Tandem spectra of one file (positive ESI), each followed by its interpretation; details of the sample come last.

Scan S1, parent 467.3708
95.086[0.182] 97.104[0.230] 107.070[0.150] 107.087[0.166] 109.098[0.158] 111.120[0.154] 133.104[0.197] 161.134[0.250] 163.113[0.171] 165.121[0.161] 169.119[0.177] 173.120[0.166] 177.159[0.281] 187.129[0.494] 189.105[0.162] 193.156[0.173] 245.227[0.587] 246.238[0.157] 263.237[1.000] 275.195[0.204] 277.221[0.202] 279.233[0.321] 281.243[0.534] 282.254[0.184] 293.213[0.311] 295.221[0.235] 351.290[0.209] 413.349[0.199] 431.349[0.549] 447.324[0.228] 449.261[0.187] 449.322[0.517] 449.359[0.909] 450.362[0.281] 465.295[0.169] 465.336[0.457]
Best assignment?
Tentative composition C28H51O5+. Much of the strong signal is not assigned to this ion. Retention 6.3 min.

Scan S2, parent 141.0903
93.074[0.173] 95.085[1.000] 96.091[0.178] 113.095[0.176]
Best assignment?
Ion C8H13O2+, likely [M+H]+ of C8H12O2; structure open. (p = 0.88). Retention 6.3 min.
Peaks: 95.085: C7H11+; 113.095: C7H13O+

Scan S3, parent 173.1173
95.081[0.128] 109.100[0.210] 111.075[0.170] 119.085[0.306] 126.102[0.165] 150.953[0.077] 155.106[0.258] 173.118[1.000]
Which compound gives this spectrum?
Ion C9H17O3+, likely [M+H]+ of C9H16O3; structure open. (p = 0.84). Retention 6.3 min.
Peaks: 109.100: C8H13+; 119.085: C9H11+; 155.106: C9H15O2+; 173.118: precursor

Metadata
Source: Homo sapiens
MS platform: maXis
Clinical group: deceased
Method: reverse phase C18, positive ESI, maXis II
Extract: 80% methanol
Treatment: decomposition of donor body outdoors
Material: skin swab
Dataset: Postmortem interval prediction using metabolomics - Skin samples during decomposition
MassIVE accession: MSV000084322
